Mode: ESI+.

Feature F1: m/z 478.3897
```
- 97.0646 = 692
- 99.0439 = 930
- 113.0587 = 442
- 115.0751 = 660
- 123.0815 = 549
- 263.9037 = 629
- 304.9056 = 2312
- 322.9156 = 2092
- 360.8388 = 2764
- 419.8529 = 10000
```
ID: Ion formula probably C29H52NO4+. A better scan would help confirm this. Much of the strong signal is not assigned to this ion. RT = 32.1 min

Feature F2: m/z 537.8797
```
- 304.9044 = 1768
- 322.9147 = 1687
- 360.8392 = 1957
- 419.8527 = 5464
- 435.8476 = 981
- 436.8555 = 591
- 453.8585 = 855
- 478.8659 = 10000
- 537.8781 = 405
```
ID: Reads as inorganic or metal-containing ion. RT = 31.9 min

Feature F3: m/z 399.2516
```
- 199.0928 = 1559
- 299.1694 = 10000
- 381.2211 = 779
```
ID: Ion formula probably C18H40O7P+. A better scan would help confirm this. Much of the strong signal is not assigned to this ion. RT = 32.0 min

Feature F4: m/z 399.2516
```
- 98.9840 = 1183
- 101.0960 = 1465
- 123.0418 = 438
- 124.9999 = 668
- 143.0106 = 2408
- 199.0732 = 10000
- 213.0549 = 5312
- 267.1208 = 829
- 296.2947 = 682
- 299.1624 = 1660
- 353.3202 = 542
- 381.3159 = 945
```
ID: [M+H]+ of C18H39O7P; best candidate, uncertain: Tri(butoxyethyl)phosphate, CCCCOCCOP(=O)(OCCOCCCC)OCCOCCCC. Likely class: Organic phosphoric acids and derivatives. RT = 31.9 min.
Annotated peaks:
  98.9840 H4O4P+
  101.0960 C6H13O+
  124.9999 C2H6O4P+
  143.0106 C2H8O5P+
  199.0732 C6H16O5P+
  299.1624 C12H28O6P+
Structure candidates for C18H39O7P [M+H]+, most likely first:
  Tri(butoxyethyl)phosphate, CCCCOCCOP(=O)(OCCOCCCC)OCCOCCCC 0.54
  none of these 0.46

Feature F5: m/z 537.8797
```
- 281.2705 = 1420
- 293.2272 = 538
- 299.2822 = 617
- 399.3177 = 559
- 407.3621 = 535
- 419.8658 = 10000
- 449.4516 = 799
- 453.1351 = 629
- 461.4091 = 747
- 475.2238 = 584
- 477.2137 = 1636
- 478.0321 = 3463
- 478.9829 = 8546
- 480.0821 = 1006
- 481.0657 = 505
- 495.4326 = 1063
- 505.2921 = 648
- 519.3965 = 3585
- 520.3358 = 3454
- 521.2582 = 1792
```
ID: Reads as inorganic or metal-containing ion. A better scan would help confirm this. RT = 31.9 min

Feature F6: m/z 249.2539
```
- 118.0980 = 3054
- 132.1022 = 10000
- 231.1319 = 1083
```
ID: No formula scored well. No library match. RT = 31.9 min

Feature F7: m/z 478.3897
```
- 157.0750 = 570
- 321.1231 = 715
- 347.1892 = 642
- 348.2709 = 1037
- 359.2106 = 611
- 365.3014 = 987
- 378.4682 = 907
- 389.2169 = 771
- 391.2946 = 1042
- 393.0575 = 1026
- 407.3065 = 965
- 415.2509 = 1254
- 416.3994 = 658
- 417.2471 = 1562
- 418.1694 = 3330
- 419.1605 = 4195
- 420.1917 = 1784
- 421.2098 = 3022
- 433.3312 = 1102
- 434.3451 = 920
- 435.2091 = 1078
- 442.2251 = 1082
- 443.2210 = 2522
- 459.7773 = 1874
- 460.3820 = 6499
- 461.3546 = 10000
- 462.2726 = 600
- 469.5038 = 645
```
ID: Ion formula probably C29H52NO4+. A better scan would help confirm this. RT = 32.1 min

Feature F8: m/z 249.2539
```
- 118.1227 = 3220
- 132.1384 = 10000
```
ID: Fragments with one fitting formula: 132.1384 C7H18NO+, 118.1227 C6H16NO+. No formula scored well. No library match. RT = 32.0 min

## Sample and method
Acquired on: LTQ Velos ETD
Run type: pooled QC
Method: LC-MS/MS lipidomics positive mode
Study: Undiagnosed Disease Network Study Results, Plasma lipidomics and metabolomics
